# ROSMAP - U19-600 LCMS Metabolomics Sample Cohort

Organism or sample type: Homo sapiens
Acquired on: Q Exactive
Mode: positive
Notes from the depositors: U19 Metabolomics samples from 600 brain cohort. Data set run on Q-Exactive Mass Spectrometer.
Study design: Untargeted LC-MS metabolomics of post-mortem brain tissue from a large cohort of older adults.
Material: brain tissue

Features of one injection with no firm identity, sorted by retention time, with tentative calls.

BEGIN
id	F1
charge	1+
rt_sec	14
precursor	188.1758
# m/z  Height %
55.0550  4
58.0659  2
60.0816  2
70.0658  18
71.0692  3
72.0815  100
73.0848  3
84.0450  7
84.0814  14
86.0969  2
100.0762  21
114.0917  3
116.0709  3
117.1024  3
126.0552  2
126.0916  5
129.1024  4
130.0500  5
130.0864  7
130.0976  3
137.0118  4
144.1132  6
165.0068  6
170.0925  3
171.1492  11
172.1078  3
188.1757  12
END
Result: Tentatively N1-Acetylspermidine, CC(=O)NCCCNCCCCN (C9H21N3O, [M+H]+). Likely class: Carboximidic acids and derivatives. (p = 0.59).
Chance of each structure for C9H21N3O [M+H]+: N1-Acetylspermidine, CC(=O)NCCCNCCCCN, p=0.59 | N8-Acetylspermidine, CC(=O)NCCCCNCCCN, p=0.03 | none of these, p=0.38
Annotated peaks: 188.1757 C9H22N3O+ (precursor) | 171.1492 C9H19N2O+ loss of NH3 | 144.1132 C6H14N3O+ loss of C3H8 | 100.0762 C5H10NO+ loss of C4H12N2 | 84.0814 C5H10N+ loss of C4H12N2O | 84.0450 C4H6NO+ loss of C5H16N2 | 72.0815 C4H10N+ loss of C5H12N2O | 70.0658 C4H8N+ loss of C5H14N2O | 55.0550 C4H7+ loss of C5H15N3O

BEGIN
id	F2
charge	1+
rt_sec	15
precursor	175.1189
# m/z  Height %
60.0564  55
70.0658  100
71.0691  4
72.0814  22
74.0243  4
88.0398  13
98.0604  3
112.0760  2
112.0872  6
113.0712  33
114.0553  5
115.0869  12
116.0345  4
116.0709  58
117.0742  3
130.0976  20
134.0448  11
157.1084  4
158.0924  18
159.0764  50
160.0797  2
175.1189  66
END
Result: [M+H]+ of C6H14N4O2, probably Arginine, NC(N)=NCCCC(N)C(=O)O. Likely class: Carboxylic acids and derivatives. (p = 0.81).
Chance of each structure for C6H14N4O2 [M+H]+: Arginine, NC(N)=NCCCC(N)C(=O)O, p=0.81 | none of these, p=0.19
Annotated peaks: 175.1189 C6H15N4O2+ (precursor) | 158.0924 C6H12N3O2+ loss of NH3 | 157.1084 C6H13N4O+ loss of H2O | 130.0976 C5H12N3O+ loss of CH3NO | 116.0709 C5H10NO2+ (*CCCC(N)C(=O)O) | 115.0869 C5H11N2O+ loss of CH4N2O | 114.0553 C5H8NO2+ loss of CH7N3 | 113.0712 C5H9N2O+ loss of CH6N2O | 112.0872 C5H10N3+ loss of CH5NO2 | 88.0398 C3H6NO2+ loss of C3H9N3 | 72.0814 C4H10N+ loss of C2H5N3O2 | 70.0658 C4H8N+ loss of C2H7N3O2

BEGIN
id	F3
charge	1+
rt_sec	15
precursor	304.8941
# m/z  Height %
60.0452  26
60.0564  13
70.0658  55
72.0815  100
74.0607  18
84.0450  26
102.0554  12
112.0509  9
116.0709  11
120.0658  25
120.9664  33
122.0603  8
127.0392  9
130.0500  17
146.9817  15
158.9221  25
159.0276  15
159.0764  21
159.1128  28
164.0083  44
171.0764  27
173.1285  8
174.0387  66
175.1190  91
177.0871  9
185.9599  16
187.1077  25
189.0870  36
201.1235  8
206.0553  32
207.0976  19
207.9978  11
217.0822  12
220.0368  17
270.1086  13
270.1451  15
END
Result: Likely inorganic or metal-containing ion. A better scan would help confirm this. (p = 0.65)
